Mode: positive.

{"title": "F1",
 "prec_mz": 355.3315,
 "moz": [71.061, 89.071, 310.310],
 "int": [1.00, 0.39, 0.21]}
Ion formula probably C21H43N2O2+.
Candidates for C21H42N2O2 [M+H]+, with the chance of each: N'-propanoyloctadecanehydrazide, CCCCCCCCCCCCCCCCCC(=O)NNC(=O)CC, p=0.12; not listed, p=0.88
Peak assignments: 310.310 C20H40NO+ (loss of CH3NO); 89.071 C3H9N2O+; 71.061 C3H7N2+

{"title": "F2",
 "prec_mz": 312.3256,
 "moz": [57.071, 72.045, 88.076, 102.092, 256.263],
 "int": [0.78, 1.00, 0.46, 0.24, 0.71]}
C20H42NO+; most likely C20H41NO as [M+H]+. No structure assigned.
Candidates for C20H41NO [M+H]+, with the chance of each: N-butylhexadecanamide, CCCCCCCCCCCCCCCC(=O)NCCCC, p=0.12; Icosanamide, CCCCCCCCCCCCCCCCCCCC(N)=O, p=0.03; not listed, p=0.85
Peak assignments: 256.263 C16H34NO+ (loss of C4H8); 102.092 C5H12NO+; 88.076 C4H10NO+; 72.045 C3H6NO+; 57.071 C4H9+

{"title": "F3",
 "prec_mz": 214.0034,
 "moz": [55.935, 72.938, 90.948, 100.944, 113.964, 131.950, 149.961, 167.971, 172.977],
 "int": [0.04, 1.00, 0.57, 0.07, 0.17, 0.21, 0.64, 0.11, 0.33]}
Reads as inorganic or metal-containing ion.

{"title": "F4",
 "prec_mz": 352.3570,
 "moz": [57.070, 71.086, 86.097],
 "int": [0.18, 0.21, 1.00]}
C23H46NO+; most likely C23H45NO as [M+H]+. No structure assigned. Likely class: Piperidines.
Candidates for C23H45NO [M+H]+, with the chance of each: 1-piperidin-1-yloctadecan-1-one, CCCCCCCCCCCCCCCCCC(=O)N1CCCCC1 (in silico), p=0.13; not listed, p=0.87
Peak assignments: 86.097 C5H12N+; 71.086 C5H11+; 57.070 C4H9+

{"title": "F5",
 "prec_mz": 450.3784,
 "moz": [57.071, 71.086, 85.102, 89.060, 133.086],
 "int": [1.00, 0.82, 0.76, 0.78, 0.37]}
Ion formula probably C24H52NO6+.
Peak assignments: 85.102 C6H13+; 71.086 C5H11+; 57.071 C4H9+

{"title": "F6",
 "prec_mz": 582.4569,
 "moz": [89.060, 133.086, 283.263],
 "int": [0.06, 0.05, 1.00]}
Likely CCCCCCCCCCCCCCCC(=O)OCCOCCOCCOCCOCCOCCOCCO or a close isomer (C30H60O9, [M+NH4]+). Likely class: Fatty Acyls.
Candidates for C30H60O9 [M+NH4]+, with the chance of each: CCCCCCCCCCCCCCCC(=O)OCCOCCOCCOCCOCCOCCOCCO, p=0.73; not listed, p=0.27
Peak assignments: 283.263 C18H35O2+; 89.060 C4H9O2+

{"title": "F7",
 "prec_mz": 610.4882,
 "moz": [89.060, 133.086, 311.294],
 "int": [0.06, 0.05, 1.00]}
C32H68NO9+; most likely C32H64O9 as [M+NH4]+. No structure assigned. Likely class: Fatty Acyls.
Candidates for C32H64O9 [M+NH4]+, with the chance of each: CCCCCCCCCCCCCCCCCC(=O)OCCOCCOCCOCCOCCOCCOCCO, p=0.46; not listed, p=0.54
Peak assignments: 311.294 C20H39O2+

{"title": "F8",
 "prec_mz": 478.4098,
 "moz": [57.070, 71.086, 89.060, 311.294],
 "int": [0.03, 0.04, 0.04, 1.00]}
C26H56NO6+; most likely C26H52O6 as [M+NH4]+. No structure assigned. Much of the strong signal is not assigned to this ion.

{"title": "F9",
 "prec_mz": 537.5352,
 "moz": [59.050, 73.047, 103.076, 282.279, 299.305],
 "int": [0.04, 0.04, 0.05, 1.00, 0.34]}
[M+H]+ of C34H68N2O2; a weak lead is N-[2-(hexadecanoylamino)ethyl]hexadecanamide, CCCCCCCCCCCCCCCC(=O)NCCNC(=O)CCCCCCCCCCCCCCC or something close to it.
Candidates for C34H68N2O2 [M+H]+, with the chance of each: N-[2-(hexadecanoylamino)ethyl]hexadecanamide, CCCCCCCCCCCCCCCC(=O)NCCNC(=O)CCCCCCCCCCCCCCC, p=0.69; 2-hexyl-N-[2-(2-hexyldecanoylamino)ethyl]decanamide, CCCCCCCCC(CCCCCC)C(=O)NCCNC(=O)C(CCCCCC)CCCCCCCC, p=0.07; not listed, p=0.24
Peak assignments: 299.305 C18H39N2O+; 282.279 C18H36NO+; 103.076 C5H11O2+

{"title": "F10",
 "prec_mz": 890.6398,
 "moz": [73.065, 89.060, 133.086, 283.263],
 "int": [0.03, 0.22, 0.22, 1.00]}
Likely CCCCCCCCCCCCCCCC(=O)OCCOCCOCCOCCOCCOCCOCCOCCOCCOCCOCCOCCOCCOCCO or a close isomer (C44H88O16, [M+NH4]+).
Candidates for C44H88O16 [M+NH4]+, with the chance of each: CCCCCCCCCCCCCCCC(=O)OCCOCCOCCOCCOCCOCCOCCOCCOCCOCCOCCOCCOCCOCCO, p=0.73; not listed, p=0.27
Peak assignments: 283.263 C18H35O2+; 89.060 C4H9O2+

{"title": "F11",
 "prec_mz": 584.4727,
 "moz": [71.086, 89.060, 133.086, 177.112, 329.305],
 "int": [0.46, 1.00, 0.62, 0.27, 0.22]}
[M+NH4]+ of C30H62O9; a weak lead is CCCCCCCCCCCCCCOCCOCCOCCOCCOCCOCCOCCOCCO or something close to it.
Candidates for C30H62O9 [M+NH4]+, with the chance of each: CCCCCCCCCCCCCCOCCOCCOCCOCCOCCOCCOCCOCCO, p=0.69; not listed, p=0.31
Peak assignments: 177.112 C8H17O4+; 89.060 C4H9O2+; 71.086 C5H11+
